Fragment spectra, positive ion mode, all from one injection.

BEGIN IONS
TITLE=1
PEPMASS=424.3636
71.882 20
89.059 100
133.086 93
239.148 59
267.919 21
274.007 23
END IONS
Likely Laureth-5, CCCCCCCCCCCCOCCOCCOCCOCCOCCO or a close isomer (C22H46O6, [M+NH4]+). Class: Organooxygen compounds. (p = 0.75). RT 180 s. CE 35.
Ranked candidates for C22H46O6 [M+NH4]+: Laureth-5, CCCCCCCCCCCCOCCOCCOCCOCCOCCO (0.23) | CCCCCCCCCCC(C)OCCOCCOCCOCCOCCO (0.17) | CCCCCCCCCC(CC)OCCOCCOCCOCCOCCO (0.09) | CCCCCCCC(CCCC)OCCOCCOCCOCCOCCO (0.04) | something else (0.47)

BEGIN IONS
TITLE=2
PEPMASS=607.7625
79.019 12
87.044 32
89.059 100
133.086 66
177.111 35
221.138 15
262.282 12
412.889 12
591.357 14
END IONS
Unknown. The spectrum may be mixed. RT 177 s. CE 35.

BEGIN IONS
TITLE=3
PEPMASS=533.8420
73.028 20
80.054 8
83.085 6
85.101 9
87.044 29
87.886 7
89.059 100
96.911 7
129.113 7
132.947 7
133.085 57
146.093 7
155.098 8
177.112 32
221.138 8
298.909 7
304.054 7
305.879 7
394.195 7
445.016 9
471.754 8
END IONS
Unknown. The spectrum may be mixed. RT 175 s. CE 35.

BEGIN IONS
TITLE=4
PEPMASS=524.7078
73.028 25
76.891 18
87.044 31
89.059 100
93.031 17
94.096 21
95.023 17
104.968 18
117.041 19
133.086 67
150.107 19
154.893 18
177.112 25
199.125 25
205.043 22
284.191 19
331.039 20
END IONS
Unassigned. The spectrum may be mixed. RT 183 s. CE 35.

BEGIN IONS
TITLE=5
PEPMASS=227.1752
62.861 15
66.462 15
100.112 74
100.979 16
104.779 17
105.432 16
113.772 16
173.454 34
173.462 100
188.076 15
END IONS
Ion formula probably C12H23N2O2+. Some main peaks are unassigned, so the spectrum may be mixed. The spectrum may be mixed. RT 178 s. CE 35.

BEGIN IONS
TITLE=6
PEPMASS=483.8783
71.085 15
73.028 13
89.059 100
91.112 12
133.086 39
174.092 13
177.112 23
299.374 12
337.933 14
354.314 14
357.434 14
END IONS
Not annotated. The spectrum may be mixed. RT 175 s. CE 35.

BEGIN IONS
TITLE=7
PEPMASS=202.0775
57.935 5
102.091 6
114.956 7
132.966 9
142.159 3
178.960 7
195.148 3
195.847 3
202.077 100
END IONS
Likely inorganic or metal-containing ion. (p = 0.80). RT 182 s. CE 35.

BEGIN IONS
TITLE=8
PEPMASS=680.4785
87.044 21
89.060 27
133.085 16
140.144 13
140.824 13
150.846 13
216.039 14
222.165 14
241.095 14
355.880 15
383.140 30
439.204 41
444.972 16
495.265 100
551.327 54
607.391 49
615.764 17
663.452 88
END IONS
Losses from the precursor: NH3 to 663.452. [M+NH4]+ of C42H63O4P; best candidate, uncertain: Tris(2,4-di-tert-butylphenyl)phosphate, CC(C)(C)c1ccc(OP(=O)(Oc2ccc(C(C)(C)C)cc2C(C)(C)C)Oc2ccc(C(C)(C)C)cc2C(C)(C)C)c(C(C)(C)C)c1. (p = 0.68). RT 172 s. CE 35.
Ranked candidates for C42H63O4P [M+NH4]+: Tris(2,4-di-tert-butylphenyl)phosphate, CC(C)(C)c1ccc(OP(=O)(Oc2ccc(C(C)(C)C)cc2C(C)(C)C)Oc2ccc(C(C)(C)C)cc2C(C)(C)C)c(C(C)(C)C)c1 (0.68) | tris(3,5-ditert-butylphenyl) phosphate, CC(C)(C)c1cc(OP(=O)(Oc2cc(C(C)(C)C)cc(C(C)(C)C)c2)Oc2cc(C(C)(C)C)cc(C(C)(C)C)c2)cc(C(C)(C)C)c1 (0.04) | something else (0.28)

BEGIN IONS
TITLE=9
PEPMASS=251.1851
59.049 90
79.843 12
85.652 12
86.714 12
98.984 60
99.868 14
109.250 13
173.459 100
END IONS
Ion formula probably C15H24NO2+. The selected precursor is its M+1 isotope peak. RT 176 s. CE 35.

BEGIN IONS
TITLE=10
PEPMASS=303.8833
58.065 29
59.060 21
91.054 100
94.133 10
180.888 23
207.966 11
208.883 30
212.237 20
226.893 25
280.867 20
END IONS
Not annotated. The spectrum may be mixed. RT 176 s. CE 35.

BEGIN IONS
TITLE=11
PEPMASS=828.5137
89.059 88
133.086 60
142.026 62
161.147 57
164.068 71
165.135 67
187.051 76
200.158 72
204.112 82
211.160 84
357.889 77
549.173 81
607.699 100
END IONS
Ion formula probably C36H78NO19+. A better scan would help confirm this. Some main peaks are unassigned, so the spectrum may be mixed. RT 177 s. CE 35.

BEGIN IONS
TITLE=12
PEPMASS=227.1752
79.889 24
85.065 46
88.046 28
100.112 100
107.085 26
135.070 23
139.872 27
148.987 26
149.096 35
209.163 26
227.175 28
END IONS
Ion formula probably C12H23N2O2+. (p = 0.65) The spectrum may be mixed. RT 174 s. CE 35.

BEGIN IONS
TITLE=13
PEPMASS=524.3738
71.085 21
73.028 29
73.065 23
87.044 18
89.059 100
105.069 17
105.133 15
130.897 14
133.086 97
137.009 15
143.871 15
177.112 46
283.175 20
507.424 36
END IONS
Unknown. The spectrum may be mixed. RT 186 s. CE 35.

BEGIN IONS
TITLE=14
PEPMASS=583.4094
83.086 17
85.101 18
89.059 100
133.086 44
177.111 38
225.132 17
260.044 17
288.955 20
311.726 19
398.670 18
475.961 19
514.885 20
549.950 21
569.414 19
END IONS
Ion formula probably C30H60KN2O6+. Another ion of the same compound would help confirm this. (p = 0.51) The spectrum may be mixed. RT 172 s. CE 35.

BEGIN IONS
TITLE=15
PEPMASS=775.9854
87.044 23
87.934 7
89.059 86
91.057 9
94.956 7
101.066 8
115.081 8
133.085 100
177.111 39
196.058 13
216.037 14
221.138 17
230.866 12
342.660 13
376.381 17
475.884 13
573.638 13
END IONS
Unknown. The spectrum may be mixed. RT 182 s. CE 35.

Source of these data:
Mass spectrometer: Obitrap ID-X Tribrid
Method: HILIC, positive ESI, metabolomics
Run type: blank
Title: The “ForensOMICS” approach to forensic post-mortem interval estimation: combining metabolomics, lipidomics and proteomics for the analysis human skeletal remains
